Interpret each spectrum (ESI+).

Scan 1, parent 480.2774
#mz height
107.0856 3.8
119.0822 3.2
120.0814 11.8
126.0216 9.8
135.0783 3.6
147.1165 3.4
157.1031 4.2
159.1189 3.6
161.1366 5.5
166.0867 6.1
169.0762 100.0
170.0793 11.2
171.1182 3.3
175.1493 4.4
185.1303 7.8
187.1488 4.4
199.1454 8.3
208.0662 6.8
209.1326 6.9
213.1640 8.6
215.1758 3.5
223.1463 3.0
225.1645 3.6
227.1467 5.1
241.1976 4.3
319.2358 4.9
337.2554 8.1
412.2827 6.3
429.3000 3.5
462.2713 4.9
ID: Ion formula probably C26H42NO5S+. RT = 4.5 min

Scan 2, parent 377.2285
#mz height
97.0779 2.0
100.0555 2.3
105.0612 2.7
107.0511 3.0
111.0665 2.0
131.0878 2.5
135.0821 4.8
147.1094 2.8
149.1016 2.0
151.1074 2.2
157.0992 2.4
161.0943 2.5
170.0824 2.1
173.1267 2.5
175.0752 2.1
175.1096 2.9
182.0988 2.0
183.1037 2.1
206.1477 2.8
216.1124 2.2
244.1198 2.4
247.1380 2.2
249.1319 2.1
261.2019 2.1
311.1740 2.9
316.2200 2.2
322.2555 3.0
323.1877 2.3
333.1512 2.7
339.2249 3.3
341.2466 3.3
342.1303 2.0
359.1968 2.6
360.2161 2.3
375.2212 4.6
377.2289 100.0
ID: Ion formula probably C20H34NaO5+. Another ion of the same compound would help confirm this. RT = 4.8 min

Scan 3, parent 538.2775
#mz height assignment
148.0039 100.0
149.0073 3.6
150.0013 5.0
209.1194 4.4 C9H21O3S+
393.2415 6.1
395.2578 4.1
410.2650 3.1
411.2498 14.9
412.2532 6.5
413.2686 3.8
484.2392 5.8
500.2459 8.9
501.2540 3.6
502.2595 10.5
503.2632 4.3
518.2521 13.4
519.2068 3.5
519.2601 6.5
520.2684 8.6 C26H43NNaO6S+ (loss of H2O)
536.2587 13.7
538.2729 5.8
ID: Likely Taurocholic acid, CC(CCC(=O)NCCS(=O)(=O)O)C1CCC2C3C(O)CC4CC(O)CCC4(C)C3CC(O)C12C or a close isomer (C26H45NO7S, [M+Na]+). Likely class: Steroids and steroid derivatives. Confidence 0.76. RT = 4.0 min.
Possible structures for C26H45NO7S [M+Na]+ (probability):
  taurohyocholic acid, CC(CCC(=O)NCCS(=O)(=O)O)C1CCC2C3C(O)C(O)C4CC(O)CCC4(C)C3CCC12C: 0.16
  Taurocholic acid, CC(CCC(=O)NCCS(=O)(=O)O)C1CCC2C3C(O)CC4CC(O)CCC4(C)C3CC(O)C12C: 0.12
  CC(CCC(=O)NCCS(=O)(=O)O)C1CCC2C3CC(O)C4CC(O)CCC4(C)C3CC(O)C12C: 0.04
  CC(CCC(=O)NCCS(=O)(=O)O)C1CCC2C3C(O)CC4CC(O)CCC4(C)C3C(O)CC12C: 0.03
  none of these: 0.65

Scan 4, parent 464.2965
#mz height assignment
95.0862 30.5 C7H11+
109.0994 31.7
119.0835 30.6
126.0184 57.3 C5H4NO3+
133.1035 32.7
145.1033 52.7
147.1180 60.4 C11H15+
157.1028 60.8
159.1182 58.9 C12H15+
161.1296 52.6
169.1035 29.5
171.1174 45.1 C13H15+
173.1350 36.1
175.1121 33.9 C12H15O+
183.1168 45.1 C14H15+
185.1317 57.5 C14H17+
187.1448 30.0
199.1485 77.5 C15H19+
201.1624 47.4 C15H21+
208.0637 57.5
209.1348 100.0
211.1481 69.8 C16H19+
213.1649 83.1 C16H21+
223.1502 31.8 C17H19+
227.1436 51.6 C16H19O+
227.1780 33.7 C17H23+
229.1635 30.7
241.1563 29.6
307.2378 75.0
317.2255 34.8 C24H29+
319.2437 49.9 C24H31+
325.2534 68.3 C23H33O+
335.2336 90.5
337.2496 73.5 C24H33O+
353.2484 55.2 C24H33O2+
462.2682 60.6
ID: Ion C26H42NO6+, likely [M+H]+ of C26H41NO6; structure open. Likely class: Steroids and steroid derivatives. This scan alone may not settle the call. Confidence 0.87. RT = 4.3 min.
Possible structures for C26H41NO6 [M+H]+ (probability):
  7-oxo-glycodeoxycholate, CC(CCC(=O)NCC(=O)O)C1CCC2C3C(=O)CC4CC(O)CCC4(C)C3CC(O)C12C: 0.44
  none of these: 0.56

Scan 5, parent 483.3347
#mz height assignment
119.0860 11.3 C9H11+
133.0994 9.1
145.1031 10.7
147.1160 10.7 C11H15+
157.1019 11.3 C12H13+
158.0808 15.0
159.1167 17.0 C12H15+
161.1333 11.5 C12H17+
169.0765 100.0
170.0811 14.1
171.1180 10.3 C13H15+
173.1348 8.4
183.1183 8.1 C14H15+
185.1298 10.7
197.1310 12.1 C15H17+
199.1469 14.1 C15H19+
201.1636 10.6 C15H21+
209.1337 19.0 C16H17+
211.1471 16.6 C16H19+
213.1622 17.5 C16H21+
225.1642 8.1 C17H21+
227.1408 16.4
227.1808 11.6 C17H23+
237.1638 8.0 C18H21+
239.1789 12.2 C18H23+
253.1971 18.1 C19H25+
319.2430 27.7 C24H31+
337.2491 52.2
338.2543 16.1
357.2451 12.1
393.2823 9.6
411.2881 90.2 C27H39O3+ (loss of H8O4)
412.2849 86.1
413.2876 27.1
429.2985 61.8 C27H41O4+ (loss of 3 H2O)
430.2987 25.9
ID: Ion formula probably C27H47O7+. This scan alone may not settle the call. Confidence 0.80. RT = 4.6 min

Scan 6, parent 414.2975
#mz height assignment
105.0649 8.8
109.0683 9.5
119.0881 14.0
120.0560 10.0
130.0516 13.1
131.0813 11.0
133.1012 12.6 C10H13+
137.0961 9.8 C9H13O+
143.0837 10.2
145.1034 19.6
147.1189 9.7
157.1026 15.9 C12H13+
159.1178 24.3 C12H15+
161.1279 27.7
163.1510 12.2
171.1113 19.0
175.1467 10.4 C13H19+
185.1321 9.6 C14H17+
189.1223 9.4
193.1217 16.0 C12H17O2+
199.1441 11.7
201.1619 17.1 C15H21+
211.1371 22.5
213.1262 11.9 C15H17O+
213.1631 23.7 C16H21+
215.1771 17.5
231.1392 11.9 C15H19O2+
233.1537 10.9 C15H21O2+
254.1988 11.2
279.2025 10.5
281.2211 13.1
323.2389 12.6 C23H31O+ (loss of C3H9NO2)
341.2469 100.0 C23H33O2+ (loss of C3H7NO)
342.2511 30.0
359.2580 11.4 C23H35O3+ (loss of C3H5N)
414.2990 9.3 precursor
ID: [M+H-2H2O]+ of C26H43NO5; best candidate, uncertain: Glycoursodeoxycholic acid, CC(CCC(=O)NCC(=O)O)C1CCC2C3C(O)CC4CC(O)CCC4(C)C3CCC12C. Likely class: Steroids and steroid derivatives. This scan alone may not settle the call. Confidence 0.60. RT = 4.6 min.
Possible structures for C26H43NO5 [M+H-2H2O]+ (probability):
  Glycoursodeoxycholic acid, CC(CCC(=O)NCC(=O)O)C1CCC2C3C(O)CC4CC(O)CCC4(C)C3CCC12C: 0.60
  Glycohyodeoxycholic acid, CC(CCC(=O)NCC(=O)O)C1CCC2C3CC(O)C4CC(O)CCC4(C)C3CCC12C: 0.04
  glycodeoxycholic acid, CC(CCC(=O)NCC(=O)O)C1CCC2C3CCC4CC(O)CCC4(C)C3CC(O)C12C: 0.04
  none of these: 0.32

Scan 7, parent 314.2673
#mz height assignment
95.0807 7.5
97.0693 6.2
105.0677 8.3
107.0855 8.6 C8H11+
109.0987 14.9
111.0766 5.2
119.0818 10.8
121.0957 10.0
123.1149 6.5
128.1434 100.0 C8H18N+
129.0712 6.3 C10H9+
129.1475 13.5
131.0807 5.0
133.1005 9.6 C10H13+
135.1130 10.0
137.1328 4.9 C10H17+
139.1123 5.8 C9H15O+
143.0891 4.8
149.1359 12.4
151.1114 7.9 C10H15O+
157.1017 7.9 C12H13+
159.1117 5.6
161.0973 5.0 C11H13O+
165.1238 15.0
168.1393 77.4 C10H18NO+
171.1177 6.9 C13H15+
173.1190 9.4
181.1265 4.8
182.1541 6.8 C11H20NO+
183.1241 5.1
185.1284 8.0
186.1495 33.3 C10H20NO2+
201.1218 5.3
259.2034 5.8
277.2184 11.5
295.2270 6.6
ID: Ion formula probably C18H36NO3+. Confidence 0.84. RT = 4.4 min

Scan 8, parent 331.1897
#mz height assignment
105.0715 7.2
107.0841 8.4 C8H11+
109.1040 5.9
119.0868 6.6 C9H11+
131.0847 6.9 C10H11+
133.0967 4.8
145.0666 13.0
145.1041 9.6
147.1128 9.8
157.0663 6.7
157.1069 4.9
159.0834 19.0
159.1186 4.7
161.1257 5.4
171.0811 9.9 C12H11O+
171.1140 5.1
173.1148 6.7
173.1380 11.5
175.1461 7.5
185.1007 7.4
188.0728 6.0
203.1064 100.0 C13H15O2+
204.1104 20.3
215.1061 13.0 C14H15O2+
216.1086 4.9
221.1362 4.9
227.1411 5.3 C16H19O+
229.1247 13.5
239.1476 6.0
255.2093 13.3
261.2240 5.3
285.1891 9.1
313.1812 19.0 C20H25O3+ (loss of H2O)
314.1845 5.4
329.2449 5.6
331.1918 23.5 precursor
ID: Ion C20H27O4+, likely [M+H]+ of C20H26O4; structure open. This scan alone may not settle the call. Confidence 0.76. RT = 4.6 min

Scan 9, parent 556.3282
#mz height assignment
109.0973 10.6
123.1130 10.4
145.1016 32.4 C11H13+
147.1141 10.9
157.1001 11.4 C12H13+
159.1172 35.9 C12H15+
161.1375 15.1
173.1317 12.7 C13H17+
187.1486 14.8 C14H19+
199.1476 12.0 C15H19+
201.1619 18.2 C15H21+
209.1376 10.4
213.1603 20.4
225.1624 13.6 C17H21+
239.1752 12.5
251.1829 21.1
253.1930 30.1 C19H25+
267.1724 12.8 C19H23O+
267.2125 69.7
268.1893 9.7 C15H26NO3+
268.2149 11.6
269.1837 9.8
279.2062 17.4
281.2234 15.5
321.2461 10.3 C17H37O3S+
349.2849 33.8
350.2867 10.1
377.2015 9.9
377.2773 45.0
378.2927 19.8
395.2641 10.9
475.3333 31.3
502.2996 100.0 C29H44NO4S+ (loss of 3 H2O)
503.3042 31.8
504.2984 12.2 C25H46NO7S+ (loss of C4H4)
520.3068 11.2 C29H46NO5S+ (loss of 2 H2O)
ID: Ion C29H50NO7S+, likely [M+H]+ of C29H49NO7S; structure open. Likely class: Steroids and steroid derivatives. Confidence 0.73. RT = 4.8 min.
Possible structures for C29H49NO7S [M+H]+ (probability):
  CC(=CCCC(C)C1CCC2C3C(O)CC4CC(O)CCC4(C)C3CC(O)C12C)C(=O)NCCS(=O)(=O)O (in silico): 0.12
  none of these: 0.88

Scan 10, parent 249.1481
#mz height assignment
105.0627 10.4
117.0702 19.8 C9H9+
119.0863 10.3 C9H11+
128.0589 17.2
129.0675 9.9
131.0876 25.7
133.1024 15.8 C10H13+
135.1146 10.8
142.0788 15.6
143.0860 32.9 C11H11+
145.0664 27.0
145.0995 19.0
155.0861 14.2 C12H11+ (loss of C3H10O3)
157.0682 21.3
157.1036 12.3
158.0731 13.3
159.0822 20.7
161.0754 10.5
161.0962 29.2 C11H13O+ (loss of C4H8O2)
162.0969 11.3
166.0737 12.3
167.0885 21.9
170.1062 15.7
171.0798 28.7 C12H11O+ (loss of C3H10O2)
172.0874 15.8
173.0979 15.7
175.1120 29.4 C12H15O+ (loss of C3H6O2)
180.0939 22.7
184.0821 20.4
185.0959 22.1 C13H13O+ (loss of C2H8O2)
185.1288 17.3
195.1185 42.6 C15H15+ (loss of 3 H2O)
196.1214 10.0
203.1421 100.0 C14H19O+ (loss of CH2O2)
204.1478 18.8
213.1198 12.8
ID: Ion C15H21O3+, likely [M+H]+ of C15H20O3; structure open. Confidence 0.76. RT = 4.3 min

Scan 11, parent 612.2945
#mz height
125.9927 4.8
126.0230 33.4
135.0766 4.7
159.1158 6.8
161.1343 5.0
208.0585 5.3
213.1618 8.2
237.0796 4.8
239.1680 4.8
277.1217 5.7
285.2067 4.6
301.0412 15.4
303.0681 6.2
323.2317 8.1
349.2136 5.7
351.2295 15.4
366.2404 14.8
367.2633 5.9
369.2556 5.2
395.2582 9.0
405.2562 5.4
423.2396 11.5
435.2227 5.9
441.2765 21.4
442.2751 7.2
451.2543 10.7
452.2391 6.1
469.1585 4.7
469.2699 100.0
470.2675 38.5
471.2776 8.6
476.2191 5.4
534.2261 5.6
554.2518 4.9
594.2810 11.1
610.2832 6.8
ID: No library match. Ranked ion formulas (unconfirmed): C30H47NO10P+ (100% of fragment height). RT = 4.1 min

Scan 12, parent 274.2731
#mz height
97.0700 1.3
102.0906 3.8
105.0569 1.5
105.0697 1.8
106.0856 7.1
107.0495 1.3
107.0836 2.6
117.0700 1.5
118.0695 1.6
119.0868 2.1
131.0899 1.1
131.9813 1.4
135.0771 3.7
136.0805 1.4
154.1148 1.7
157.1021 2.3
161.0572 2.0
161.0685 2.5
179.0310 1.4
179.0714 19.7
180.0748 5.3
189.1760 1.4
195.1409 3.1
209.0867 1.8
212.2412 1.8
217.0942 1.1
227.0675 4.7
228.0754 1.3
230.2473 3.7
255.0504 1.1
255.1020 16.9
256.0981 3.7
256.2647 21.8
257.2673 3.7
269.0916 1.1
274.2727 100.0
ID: Ion formula probably C16H36NO2+. RT = 4.7 min

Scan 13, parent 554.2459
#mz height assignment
119.0847 1.6 C9H11+
121.0982 1.7 C4H13N2O2+
123.0834 1.4
131.0473 1.5
148.0039 9.7
149.1007 2.3
161.1363 2.8
175.1129 1.9 C12H15O+
187.1100 1.4
187.1515 2.6
217.0254 2.0
223.0612 1.6 C11H11O5+
225.0623 2.3 C7H13O8+
225.1520 1.4
227.1464 1.8
229.1502 1.5
245.1349 1.4
253.1650 1.4 C11H25O6+
301.1439 1.9 C18H21O4+
357.2008 1.5 C17H29N2O6+
385.1761 1.5
395.2512 3.4 C28H31N2+
413.2668 2.9
427.2363 1.6 C28H31N2O2+
484.2482 4.4 C26H34N3O6+ (loss of C3H2O2)
500.2265 1.3 C27H34NO8+ (loss of C2H2N2)
502.2179 1.6 C25H32N3O8+ (loss of C4H4)
502.2627 4.7
518.2216 4.2
520.2667 2.4
521.2719 1.5
536.2372 9.9 C29H34N3O7+ (loss of H2O)
537.2447 3.3
538.2749 2.9
539.2669 1.5
554.2482 100.0 precursor
ID: Ion formula probably C29H36N3O8+. This scan alone may not settle the call. Confidence 0.71. RT = 4.3 min

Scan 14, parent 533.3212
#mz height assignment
126.0224 100.0 C2H8NO3S+
147.1180 18.7 C11H15+
148.0033 21.8
159.1190 24.8 C9H19S+
161.1301 28.6
175.1465 10.8 C13H19+
185.1342 31.8
199.1470 20.2 C15H19+
208.0637 30.8 C7H14NO4S+
209.0658 9.8
211.1529 12.6 C13H23S+
213.1610 19.1 C11H21N2O2+
215.1460 9.2 C12H23OS+
217.0190 9.8
219.0220 10.3
227.1399 17.2 C11H19N2O3+
231.1773 11.9 C13H27OS+
239.1416 9.1
241.1606 8.9
253.1923 9.7 C14H25N2O2+
317.2229 9.4 C16H33N2O2S+
319.2393 18.0
335.2368 30.4
337.2491 75.2
338.2527 21.2
353.2456 14.9
354.2570 9.0
355.2599 30.3
356.2664 11.7
452.1923 9.6
460.2500 17.7
462.2662 68.7 C26H40NO4S+ (loss of H9NO3)
463.2668 24.6
478.2656 19.0
480.2707 35.4
481.2800 16.6
ID: [M+NH4]+ of C26H45NO7S; a weak lead is Taurocholic acid, CC(CCC(=O)NCCS(=O)(=O)O)C1CCC2C3C(O)CC4CC(O)CCC4(C)C3CC(O)C12C or something close to it. Likely class: Steroids and steroid derivatives. Confidence 0.56. RT = 4.1 min.
Possible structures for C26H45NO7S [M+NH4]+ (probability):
  taurohyocholic acid, CC(CCC(=O)NCCS(=O)(=O)O)C1CCC2C3C(O)C(O)C4CC(O)CCC4(C)C3CCC12C: 0.07
  CC(CCC(=O)NCCS(=O)(=O)O)C1CCC2C3(O)CCC4CC(O)CCC4(C)C3CC(O)C12C: 0.04
  Taurocholic acid, CC(CCC(=O)NCCS(=O)(=O)O)C1CCC2C3C(O)CC4CC(O)CCC4(C)C3CC(O)C12C: 0.03
  none of these: 0.86

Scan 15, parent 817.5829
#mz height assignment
159.1150 9.4
173.1160 13.3 C9H17O3+
184.0749 15.8
185.1301 7.4
245.1535 7.8 C16H21O2+
275.1952 10.2
293.2157 32.1
294.2132 9.7
337.2536 27.1 C24H33O+
338.2493 8.5
353.2270 64.0 C27H29+
354.2306 15.9
355.2613 100.0 C24H35O2+
356.2607 24.0
366.2235 13.6
367.1991 8.8 C16H31O9+
373.2733 59.8 C24H37O3+
374.2809 18.8
376.2049 14.6
391.2899 12.4
393.2383 8.6
394.2227 7.7
395.2152 7.9
409.1685 8.3
427.2925 8.5 C20H43O9+
452.2220 10.9
464.2541 11.0
465.2670 7.6 C22H41O10+
485.2010 10.7
485.2571 18.3
486.2570 16.9
487.2964 14.8
488.3004 17.4
490.3336 7.8
502.3119 43.1
503.3213 13.5 C26H47O9+
ID: Ion formula probably C48H81O10+. Confidence 0.79. RT = 4.7 min

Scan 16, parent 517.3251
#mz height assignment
126.0227 54.4 C2H8NO3S+
135.1173 18.6 C10H15+
149.1300 13.3
159.1180 20.2 C12H15+
161.1347 22.4 C9H21S+
169.1031 13.2 C10H17S+
173.1324 20.7 C13H17+
175.1156 15.3 C9H19OS+
175.1483 20.4 C13H19+
185.1326 17.4 C14H17+
187.1502 14.0 C11H23S+
189.1666 20.1 C11H25S+
199.1478 22.6 C15H19+
201.1581 15.6 C10H21N2O2+
208.0647 59.6 C7H14NO4S+
209.1275 21.9 C11H17N2O2+
211.1430 11.7 C11H19N2O2+
213.1654 14.4
215.1759 21.8 C11H23N2O2+
225.1618 11.9
227.1431 17.3 C16H19O+
227.1807 32.6
229.1595 16.1 C16H21O+
239.1761 10.9 C13H23N2O2+
288.1200 13.3
302.1334 13.0
314.1131 11.2
319.2356 19.4
321.2564 18.4
337.2523 46.2
338.2463 14.6 C23H32NO+
339.2693 29.2
462.2669 51.5
463.2634 25.5
464.2779 100.0
465.2843 27.3
ID: Ion formula probably C26H49N2O6S+. Confidence 0.84. RT = 4.8 min

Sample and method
Source given for the study: animalia
MS platform: maXis
Preparation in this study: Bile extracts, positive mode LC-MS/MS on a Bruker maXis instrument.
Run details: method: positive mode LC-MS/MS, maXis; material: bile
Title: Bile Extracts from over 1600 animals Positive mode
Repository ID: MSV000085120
